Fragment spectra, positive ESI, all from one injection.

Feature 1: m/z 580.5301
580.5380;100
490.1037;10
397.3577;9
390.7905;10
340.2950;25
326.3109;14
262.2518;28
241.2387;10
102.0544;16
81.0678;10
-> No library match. Tentative formulas, best first: C36H70NO4+ (45% of fragment height). By mass alone: 102.0544 C4H8NO2+. RT = 638 s

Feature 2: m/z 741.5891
741.5904;19 C42H82N2O6P+ precursor
738.5507;6
601.5171;4
313.2747;4
306.2856;5
304.2630;14 C20H34NO+
186.0816;5
185.0742;7
184.0741;100
125.0002;12 C2H6O4P+
-> Best ion formula, uncertain: C42H82N2O6P+. (p = 0.74). RT = 627 s

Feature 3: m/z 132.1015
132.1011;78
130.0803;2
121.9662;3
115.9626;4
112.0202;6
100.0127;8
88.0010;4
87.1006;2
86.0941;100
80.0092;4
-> Best ion formula, uncertain: C6H14NO2+. A better scan would help confirm this. RT = 628 s

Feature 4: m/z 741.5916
741.5877;27 C42H82N2O6P+ precursor
738.5886;5
566.5176;4
475.3333;4
308.2992;3
306.2788;14 C20H36NO+
304.2650;21 C20H34NO+
239.2467;4 C15H31N2+
185.0755;12
184.0733;100 C5H15NO4P+
-> Best ion formula, uncertain: C42H82N2O6P+. (p = 0.57). RT = 630 s

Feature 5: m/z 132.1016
132.1008;100 C6H14NO2+ precursor
122.0213;5
121.9687;3
116.9725;3
112.0202;4
111.0199;4
107.0094;3
100.0117;3
89.0001;5
86.0961;92 C5H12N+ loss of CH2O2
-> Ion C6H14NO2+, likely [M+H]+ of C6H13NO2; structure open. Class: Carboxylic acids and derivatives. A better scan would help confirm this. (p = 0.93). RT = 635 s.
Ranked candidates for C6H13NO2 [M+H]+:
  Leucine, CC(C)CC(N)C(=O)O (0.45)
  Isoleucine, CCC(C)C(N)C(=O)O (0.09)
  not listed (0.46)

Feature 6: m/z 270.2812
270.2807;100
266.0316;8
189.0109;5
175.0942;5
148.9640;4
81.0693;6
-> Best ion formula, uncertain: C17H36NO+. A better scan would help confirm this. RT = 619 s

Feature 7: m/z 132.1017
132.1012;92 C6H14NO2+ precursor
112.0196;4
110.0143;5
106.0120;2
100.0120;4
92.9017;2
87.0969;3
86.0948;100 C5H12N+ loss of CH2O2
84.9943;4
-> Tentatively Leucine, CC(C)CC(N)C(=O)O or a related isomer (C6H13NO2, [M+H]+). Class: Carboxylic acids and derivatives. (p = 0.51). RT = 637 s.
Ranked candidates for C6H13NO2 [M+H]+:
  Leucine, CC(C)CC(N)C(=O)O (0.51)
  Isoleucine, CCC(C)C(N)C(=O)O (0.07)
  not listed (0.42)

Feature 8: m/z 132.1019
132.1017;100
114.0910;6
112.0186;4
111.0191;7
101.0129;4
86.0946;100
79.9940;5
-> The ion is C6H14NO2+. A better scan would help confirm this. RT = 618 s

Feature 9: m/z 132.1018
132.1011;100 C6H14NO2+ precursor
121.9643;5
115.9654;6
111.0213;6
86.9624;3
86.0952;85 C5H12N+ loss of CH2O2
79.0012;4
-> Tentatively Leucine, CC(C)CC(N)C(=O)O or a related isomer (C6H13NO2, [M+H]+). (p = 0.63). RT = 635 s.
Ranked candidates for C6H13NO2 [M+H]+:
  Leucine, CC(C)CC(N)C(=O)O (0.63)
  Isoleucine, CCC(C)C(N)C(=O)O (0.06)
  not listed (0.31)

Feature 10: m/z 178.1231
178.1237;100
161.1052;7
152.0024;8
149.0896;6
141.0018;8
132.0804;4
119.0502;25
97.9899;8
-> The ion is C11H16NO+. A better scan would help confirm this. RT = 627 s

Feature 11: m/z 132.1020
132.1024;98 C6H14NO2+ precursor
121.9612;5
112.0189;8
111.0214;5
102.9446;5
97.0087;5
92.0054;8
86.0958;100 C5H12N+ loss of CH2O2
-> Ion C6H14NO2+, likely [M+H]+ of C6H13NO2; structure open. A better scan would help confirm this. (p = 0.83). RT = 617 s.
Ranked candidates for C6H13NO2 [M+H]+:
  Isoleucine, CCC(C)C(N)C(=O)O (0.27)
  Leucine, CC(C)CC(N)C(=O)O (0.04)
  not listed (0.69)

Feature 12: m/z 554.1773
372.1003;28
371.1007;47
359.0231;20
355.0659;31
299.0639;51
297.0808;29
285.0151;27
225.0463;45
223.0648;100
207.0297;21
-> Likely siloxane background ion. A better scan would help confirm this. (p = 0.93). RT = 631 s

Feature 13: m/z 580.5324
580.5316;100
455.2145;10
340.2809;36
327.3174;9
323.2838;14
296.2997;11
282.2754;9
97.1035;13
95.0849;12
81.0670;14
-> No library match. No confident formula. RT = 635 s

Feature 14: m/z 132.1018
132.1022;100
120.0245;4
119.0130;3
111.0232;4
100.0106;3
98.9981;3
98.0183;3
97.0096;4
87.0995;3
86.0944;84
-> The ion is C6H14NO2+. A better scan would help confirm this. RT = 627 s

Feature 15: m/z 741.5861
741.5899;30 C42H82N2O6P+ precursor
601.5252;4
335.2558;3
313.2741;5
307.2838;6
306.2816;16 C20H36NO+
305.2725;3
304.2668;12
184.0744;100
124.9996;7
-> Best ion formula, uncertain: C42H82N2O6P+. (p = 0.57). RT = 628 s

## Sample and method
MS platform: maXis
Sample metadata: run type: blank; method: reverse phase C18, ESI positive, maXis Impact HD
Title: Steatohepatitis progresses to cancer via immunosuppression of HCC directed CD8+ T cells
